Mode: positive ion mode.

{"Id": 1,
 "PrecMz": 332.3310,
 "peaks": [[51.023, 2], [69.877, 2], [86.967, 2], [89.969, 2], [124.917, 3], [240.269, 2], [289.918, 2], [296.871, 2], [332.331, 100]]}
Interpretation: Best ion formula, uncertain: C23H42N+. RT = 5.0 min CE 21.

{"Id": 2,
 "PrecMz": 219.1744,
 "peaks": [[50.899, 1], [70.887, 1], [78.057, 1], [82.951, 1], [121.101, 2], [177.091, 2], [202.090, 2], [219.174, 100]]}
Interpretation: Best ion formula, uncertain: C15H23O+. RT = 5.0 min CE 21.

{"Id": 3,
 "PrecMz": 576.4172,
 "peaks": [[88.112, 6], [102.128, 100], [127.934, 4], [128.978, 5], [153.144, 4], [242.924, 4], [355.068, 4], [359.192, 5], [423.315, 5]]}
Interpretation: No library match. No formula scored well. RT = 4.9 min CE 21.

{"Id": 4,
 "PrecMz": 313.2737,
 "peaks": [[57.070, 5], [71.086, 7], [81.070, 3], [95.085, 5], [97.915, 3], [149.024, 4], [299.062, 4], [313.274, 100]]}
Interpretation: Composition C19H37O3+; not identified further. Estimated probability 1.00. RT = 5.0 min CE 21.
Annotated peaks: m/z 313.274 precursor | m/z 95.085 C7H11+ | m/z 81.070 C6H9+ | m/z 71.086 C5H11+ | m/z 57.070 C4H9+

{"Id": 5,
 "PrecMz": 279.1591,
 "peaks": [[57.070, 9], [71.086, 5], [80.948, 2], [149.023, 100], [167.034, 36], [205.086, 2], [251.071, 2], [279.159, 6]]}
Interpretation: Tentatively MEHP, CCCCC(CC)COC(=O)c1ccccc1C(=O)O (C16H22O4, [M+H]+). Class: Benzene and substituted derivatives. Estimated probability 0.67. RT = 4.9 min CE 21.
Annotated peaks: m/z 279.159 precursor | m/z 167.034 C8H7O4+ | m/z 149.023 C8H5O3+ | m/z 71.086 C5H11+ | m/z 57.070 C4H9+
Ranked candidates for C16H22O4 [M+H]+: MEHP, CCCCC(CC)COC(=O)c1ccccc1C(=O)O: 0.67 | Octyl hydrogen phthalate, CCCCCCCCOC(=O)c1ccccc1C(=O)O: 0.04 | none of these: 0.29

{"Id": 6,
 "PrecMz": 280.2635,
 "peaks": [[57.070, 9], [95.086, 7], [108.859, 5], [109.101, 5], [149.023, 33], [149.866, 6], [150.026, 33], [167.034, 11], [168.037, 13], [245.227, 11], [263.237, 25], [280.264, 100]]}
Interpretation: Composition C18H34NO+; not identified further. A better scan would help confirm this. RT = 5.0 min CE 21.

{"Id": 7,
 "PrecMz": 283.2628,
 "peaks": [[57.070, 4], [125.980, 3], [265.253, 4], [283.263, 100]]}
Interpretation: Likely formula C18H34O2 ([M+H]+, ion C18H35O2+). Estimated probability 0.78. RT = 5.0 min CE 21.
Annotated peaks: m/z 283.263 precursor | m/z 265.253 C18H33O+ (loss of H2O) | m/z 57.070 C4H9+

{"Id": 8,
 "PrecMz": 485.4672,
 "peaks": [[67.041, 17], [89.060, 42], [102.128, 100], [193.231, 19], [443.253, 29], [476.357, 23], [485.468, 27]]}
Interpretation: Best ion formula, uncertain: C29H61N2O3+. A better scan would help confirm this. Estimated probability 0.70. RT = 5.0 min CE 21.
Annotated peaks: m/z 485.468 precursor | m/z 102.128 C6H16N+

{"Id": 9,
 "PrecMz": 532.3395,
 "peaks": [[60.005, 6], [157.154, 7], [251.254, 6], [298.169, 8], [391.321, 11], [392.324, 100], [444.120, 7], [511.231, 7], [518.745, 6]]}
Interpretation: Best ion formula, uncertain: C27H51NO7P+. RT = 5.0 min CE 21.

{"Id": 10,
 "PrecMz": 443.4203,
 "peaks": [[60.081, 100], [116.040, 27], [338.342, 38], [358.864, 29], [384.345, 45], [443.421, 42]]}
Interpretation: Best ion formula, uncertain: C26H55N2O3+. A better scan would help confirm this. Estimated probability 0.72. RT = 5.0 min CE 21.
Annotated peaks: m/z 443.421 precursor | m/z 338.342 C22H44NO+ | m/z 60.081 C3H10N+

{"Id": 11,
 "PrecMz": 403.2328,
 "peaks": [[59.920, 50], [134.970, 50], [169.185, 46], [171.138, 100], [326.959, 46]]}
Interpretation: Best ion formula, uncertain: C20H35O8+. Some main peaks are unassigned, so the spectrum may be mixed. RT = 4.9 min CE 21.

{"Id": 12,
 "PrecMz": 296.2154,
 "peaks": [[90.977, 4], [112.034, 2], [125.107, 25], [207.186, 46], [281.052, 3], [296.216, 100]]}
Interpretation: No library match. Ranked ion formulas (unconfirmed): C16H30N3S+ (77% of fragment height). If C16H30N3S+: main product ions: 207.186 C13H23N2+, 125.107 C7H13N2+. RT = 4.9 min CE 21.

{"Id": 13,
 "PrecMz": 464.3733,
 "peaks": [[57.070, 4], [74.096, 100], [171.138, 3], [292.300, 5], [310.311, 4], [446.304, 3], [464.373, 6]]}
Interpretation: Best ion formula, uncertain: C28H50NO4+. Estimated probability 0.78. RT = 4.9 min CE 21.
Annotated peaks: m/z 464.373 precursor | m/z 292.300 C20H38N+ | m/z 74.096 C4H12N+

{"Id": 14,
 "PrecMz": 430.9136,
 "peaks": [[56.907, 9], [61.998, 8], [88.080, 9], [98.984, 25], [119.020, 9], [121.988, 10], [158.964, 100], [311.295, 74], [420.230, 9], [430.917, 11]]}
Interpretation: Reads as inorganic or metal-containing ion. Estimated probability 0.80. The spectrum may be mixed. RT = 5.0 min CE 21.

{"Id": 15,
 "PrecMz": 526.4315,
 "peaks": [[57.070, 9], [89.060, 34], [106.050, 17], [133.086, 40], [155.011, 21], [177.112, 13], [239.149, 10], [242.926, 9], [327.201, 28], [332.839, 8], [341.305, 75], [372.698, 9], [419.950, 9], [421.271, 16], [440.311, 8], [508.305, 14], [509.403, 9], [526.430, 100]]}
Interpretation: Best ion formula, uncertain: C27H60NO8+. RT = 4.9 min CE 21.

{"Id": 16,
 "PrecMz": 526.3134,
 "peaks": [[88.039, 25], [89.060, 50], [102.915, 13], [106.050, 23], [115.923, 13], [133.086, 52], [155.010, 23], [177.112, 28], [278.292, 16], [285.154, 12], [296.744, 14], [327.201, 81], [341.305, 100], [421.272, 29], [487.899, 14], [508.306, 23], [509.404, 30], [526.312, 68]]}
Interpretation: Likely the lipid LPS 18:0 (C24H48NO9P, [M+H]+). Estimated probability 0.88. The spectrum may be mixed. RT = 4.9 min CE 21.
Annotated peaks: m/z 526.312 precursor | m/z 421.272 C21H42O6P+ | m/z 341.305 C21H41O3+ | m/z 177.112 C8H17O4+ | m/z 155.010 C3H8O5P+ | m/z 133.086 C6H13O3+ | m/z 106.050 C3H8NO3+ | m/z 89.060 C4H9O2+ | m/z 88.039 C3H6NO2+

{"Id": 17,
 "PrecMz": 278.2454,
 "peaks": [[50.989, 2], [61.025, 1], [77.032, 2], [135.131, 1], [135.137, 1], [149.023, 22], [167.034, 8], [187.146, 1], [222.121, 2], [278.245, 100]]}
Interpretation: Best ion formula, uncertain: C16H33NNaO+. This ion alone may not settle the call. RT = 4.9 min CE 21.

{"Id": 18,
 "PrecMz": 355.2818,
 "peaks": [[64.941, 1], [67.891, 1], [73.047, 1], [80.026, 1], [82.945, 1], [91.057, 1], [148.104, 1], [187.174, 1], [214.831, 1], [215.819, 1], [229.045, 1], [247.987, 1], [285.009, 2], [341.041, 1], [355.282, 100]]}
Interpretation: Reads as siloxane background ion. A better scan would help confirm this. Estimated probability 0.93. RT = 4.9 min CE 21.

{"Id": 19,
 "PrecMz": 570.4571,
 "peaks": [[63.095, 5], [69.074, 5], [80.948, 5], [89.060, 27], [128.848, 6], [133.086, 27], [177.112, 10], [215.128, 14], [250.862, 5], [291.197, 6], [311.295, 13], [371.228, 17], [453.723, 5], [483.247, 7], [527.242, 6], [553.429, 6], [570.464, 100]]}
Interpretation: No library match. No formula scored well. RT = 5.0 min CE 21.

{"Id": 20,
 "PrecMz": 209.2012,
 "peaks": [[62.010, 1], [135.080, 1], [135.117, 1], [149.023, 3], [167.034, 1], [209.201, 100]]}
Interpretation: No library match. No formula scored well. RT = 5.0 min CE 21.

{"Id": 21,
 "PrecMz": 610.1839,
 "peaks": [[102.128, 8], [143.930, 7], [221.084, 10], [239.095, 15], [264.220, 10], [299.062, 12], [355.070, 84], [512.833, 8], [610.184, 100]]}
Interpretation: Reads as siloxane background ion. Estimated probability 0.95. RT = 4.9 min CE 21.

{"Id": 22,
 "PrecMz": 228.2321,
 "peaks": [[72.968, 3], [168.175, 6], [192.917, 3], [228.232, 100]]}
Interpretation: Best ion formula, uncertain: C14H30NO+. Estimated probability 0.83. RT = 4.9 min CE 21.
Annotated peaks: m/z 228.232 precursor | m/z 168.175 C11H22N+ (loss of C3H8O)

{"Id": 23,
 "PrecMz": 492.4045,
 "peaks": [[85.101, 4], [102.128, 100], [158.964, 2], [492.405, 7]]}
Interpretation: [M+H]+ of C30H53NO4; a weak lead is CCCCCCNC(=O)CCC(C)C1CCC2C3C(O)CC4CC(O)CCC4(C)C3CC(O)C12C or something close to it. Estimated probability 0.62. RT = 5.0 min CE 21.
Annotated peaks: m/z 492.405 precursor | m/z 102.128 C6H16N+ | m/z 85.101 C6H13+
Ranked candidates for C30H53NO4 [M+H]+: CCCCCCNC(=O)CCC(C)C1CCC2C3C(O)CC4CC(O)CCC4(C)C3CC(O)C12C: 0.24 | CCCCCCNC(=O)CCC(C)C1CCC2C3C(O)C(O)C4CC(O)CCC4(C)C3CCC12C (in silico): 0.04 | none of these: 0.72

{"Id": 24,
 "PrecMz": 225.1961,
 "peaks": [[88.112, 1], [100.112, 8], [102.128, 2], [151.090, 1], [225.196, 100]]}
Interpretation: Likely formula C13H24N2O ([M+H]+, ion C13H25N2O+). Estimated probability 0.78. RT = 4.9 min CE 21.
Annotated peaks: m/z 225.196 precursor | m/z 102.128 C6H16N+ | m/z 100.112 C6H14N+ | m/z 88.112 C5H14N+
Ranked candidates for C13H24N2O [M+H]+: Dicyclohexylurea, O=C(NC1CCCCC1)NC1CCCCC1: 0.36 | none of these: 0.64

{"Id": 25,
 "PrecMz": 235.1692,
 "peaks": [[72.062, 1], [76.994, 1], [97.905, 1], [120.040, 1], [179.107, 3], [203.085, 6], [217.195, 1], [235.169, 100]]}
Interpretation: Best ion formula, uncertain: C15H23O2+. RT = 5.0 min CE 21.

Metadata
Sample origin: Homo sapiens; human cytomegalovirus
Acquired on: Thermo Orbitrap Exploris 240
Material: cultured primary fibroblast cells
Treatment: HCMV infection with vehicle (water)
Strain: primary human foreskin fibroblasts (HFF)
Method: positive mode, reversed phase C18
Time: 72 hours post infection
Sample: dna synthesis inhibtor: H20 Time
Project: Measuring PC lipids in HCMV infected fibroblasts treated with phosphonoacetic acid (PAA).
Accession: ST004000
